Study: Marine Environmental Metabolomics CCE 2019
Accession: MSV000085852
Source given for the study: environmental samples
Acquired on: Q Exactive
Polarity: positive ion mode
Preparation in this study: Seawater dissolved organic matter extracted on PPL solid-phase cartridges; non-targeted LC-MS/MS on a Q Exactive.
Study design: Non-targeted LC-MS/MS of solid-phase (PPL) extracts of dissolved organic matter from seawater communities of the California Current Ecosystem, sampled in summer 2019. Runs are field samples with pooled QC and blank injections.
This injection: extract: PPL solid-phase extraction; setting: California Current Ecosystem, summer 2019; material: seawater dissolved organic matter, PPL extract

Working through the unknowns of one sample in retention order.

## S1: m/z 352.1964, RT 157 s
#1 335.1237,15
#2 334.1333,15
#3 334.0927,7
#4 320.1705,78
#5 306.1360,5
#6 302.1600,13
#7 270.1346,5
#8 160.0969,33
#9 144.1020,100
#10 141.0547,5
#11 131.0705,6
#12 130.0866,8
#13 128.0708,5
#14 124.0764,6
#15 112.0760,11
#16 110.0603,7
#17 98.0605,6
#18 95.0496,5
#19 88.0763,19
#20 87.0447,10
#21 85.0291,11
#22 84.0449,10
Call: Losses from the precursor: CH4O to 320.1705. Candidate ion formulas, none certain: C15H30NO8+, score 0.83. Assuming C15H30NO8+: main product ions: 320.1705 C14H26NO7+, 302.1600 C14H24NO6+, 270.1346 C13H20NO5+, 160.0969 C7H14NO3+, 141.0547 C7H9O3+, 131.0705 C6H11O3+, 95.0496 C6H7O+, 87.0447 C4H7O2+, 85.0291 C4H5O2+. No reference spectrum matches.

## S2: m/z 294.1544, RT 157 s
#1 277.1195,27
#2 277.0846,18
#3 276.1623,30
#4 276.1218,31
#5 276.0858,26
#6 262.1283,100
#7 248.1266,19
#8 244.1176,44
#9 234.1477,15
#10 182.0809,28 <C9H12NO3+>
#11 179.1067,76 <C11H15O2+>
#12 177.0773,17 <C7H13O5+>
#13 172.0603,14
#14 166.0867,15 <C9H12NO2+>
#15 161.0958,14 <C11H13O+>
#16 152.0707,16 <C8H10NO2+>
#17 150.0554,21 <C8H8NO2+>
#18 133.1013,16 <C10H13+>
#19 126.0552,31 <C6H8NO2+>
#20 120.0811,54 <C8H10N+>
#21 111.0444,14 <C6H7O2+>
#22 98.9849,19
Call: Ion C12H24NO7+, likely [M+H]+ of C12H23NO7; structure open. This scan alone may not settle the call. (p = 0.84)

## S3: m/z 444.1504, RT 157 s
#1 444.1551,33 <precursor>
#2 427.1193,45
#3 409.1098,100
#4 400.2231,33
#5 391.1405,33
#6 391.0983,78
#7 381.1168,40
#8 373.1313,35
#9 373.0881,27
#10 363.1080,73 <C18H19O8+>
#11 345.0971,60 <C18H17O7+>
#12 335.1134,27 <C17H19O7+>
#13 317.1023,34 <C17H17O6+>
#14 299.0921,27 <C17H15O5+>
#15 169.0494,52 <C8H9O4+>
#16 155.0337,35 <C7H7O4+>
#17 141.0550,36 <C7H9O3+>
#18 127.0394,34 <C6H7O3+>
#19 120.0813,34
#20 111.0444,44 <C6H7O2+>
#21 99.0445,38 <C5H7O2+>
#22 85.0289,30 <C4H5O2+>
Call: The ion is C19H26NO11+. (p = 1.00)

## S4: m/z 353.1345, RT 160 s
#1 353.1338,100 <precursor>
#2 336.1488,11
#3 336.1099,20 <C16H18NO7+>
#4 335.1619,23
#5 335.1231,68
#6 321.1088,21 <C15H17N2O6+>
#7 318.1001,9
#8 317.1101,17
#9 309.1458,16 <C15H21N2O5+>
#10 307.1275,22
#11 303.0972,10
#12 293.1128,16
#13 290.1035,12 <C15H16NO5+>
#14 289.1154,21 <C12H19NO7+•>
#15 286.0923,11 <C12H16NO7+>
#16 275.1009,13 <C11H17NO7+•>
#17 246.1130,10 <C14H16NO3+>
#18 243.0989,10 <C10H15N2O5+>
#19 215.1052,9
#20 201.0902,9
#21 138.0550,40 <C7H8NO2+>
#22 124.0761,11 <C7H10NO+>
Call: The ion is C16H21N2O7+. (p = 0.99)

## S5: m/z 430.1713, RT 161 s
#1 413.1567,36
#2 413.1064,40
#3 395.1413,100
#4 395.0968,79
#5 377.1233,99 <C19H21O8+>
#6 377.0855,62
#7 367.0988,64
#8 359.1125,44 <C19H19O7+>
#9 349.1281,71 <C18H21O7+>
#10 349.0913,69
#11 331.1177,55 <C18H19O6+>
#12 331.0814,44 <C17H15O7+>
#13 321.0970,31 <C16H17O7+>
#14 313.1063,45
#15 303.1226,33 <C17H19O5+>
#16 303.0863,40 <C16H15O6+>
#17 285.1123,37 <C17H17O4+>
#18 155.0338,63 <C7H7O4+>
#19 127.0394,48 <C6H7O3+>
#20 111.0446,36 <C6H7O2+>
#21 99.0446,44 <C5H7O2+>
#22 86.0970,38
Call: The ion is C19H28NO10+. (p = 1.00)

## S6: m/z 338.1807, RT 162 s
#1 321.1441,19
#2 321.1058,12
#3 320.1558,10
#4 320.1158,25
#5 306.1544,73
#6 302.1016,6
#7 292.9312,7
#8 292.1170,8
#9 274.1315,10
#10 260.0891,7
#11 139.0393,10 <C7H7O3+>
#12 136.0757,6 <C8H10NO+>
#13 130.0865,100 <C6H12NO2+>
#14 127.0391,10 <C6H7O3+>
#15 124.0758,6 <C7H10NO+>
#16 121.0291,6 <C7H5O2+>
#17 116.0709,8 <C5H10NO2+>
#18 111.0445,9 <C6H7O2+>
#19 99.0448,6 <C5H7O2+>
#20 98.0606,19 <C5H8NO+>
#21 87.0447,40 <C4H7O2+>
#22 85.0290,15 <C4H5O2+>
Call: Best ion formula, uncertain: C14H28NO8+. This spectrum alone may not be enough to confirm it. (p = 0.61)

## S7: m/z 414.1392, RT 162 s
#1 397.1546,33
#2 397.1066,63
#3 396.1269,27
#4 379.1483,54
#5 379.0988,100
#6 361.1291,55
#7 361.0915,54
#8 351.1088,47 <C17H19O8+>
#9 333.1343,32
#10 333.0973,55 <C17H17O7+>
#11 315.1230,43
#12 315.0859,26
#13 305.1028,27 <C16H17O6+>
#14 287.0921,23 <C16H15O5+>
#15 169.0497,47 <C8H9O4+>
#16 155.0341,55 <C7H7O4+>
#17 127.0394,55 <C6H7O3+>
#18 111.0443,56 <C6H7O2+>
#19 99.0444,49 <C5H7O2+>
#20 97.0287,26 <C5H5O2+>
#21 85.0290,26 <C4H5O2+>
#22 83.0498,44 <C5H7O+>
Call: Ion C18H24NO10+, likely [M+NH4]+ of C18H20O10; structure open. (p = 0.95)

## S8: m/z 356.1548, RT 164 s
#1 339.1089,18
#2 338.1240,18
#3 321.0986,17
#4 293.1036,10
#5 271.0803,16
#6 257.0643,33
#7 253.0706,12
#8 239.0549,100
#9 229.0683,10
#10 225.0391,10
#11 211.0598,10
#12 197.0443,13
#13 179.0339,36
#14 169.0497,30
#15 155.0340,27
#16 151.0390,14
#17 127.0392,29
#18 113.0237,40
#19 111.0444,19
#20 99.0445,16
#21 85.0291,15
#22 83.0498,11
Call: Likely calcium adduct ion: CaC13H32O6S+. (p = 0.72)
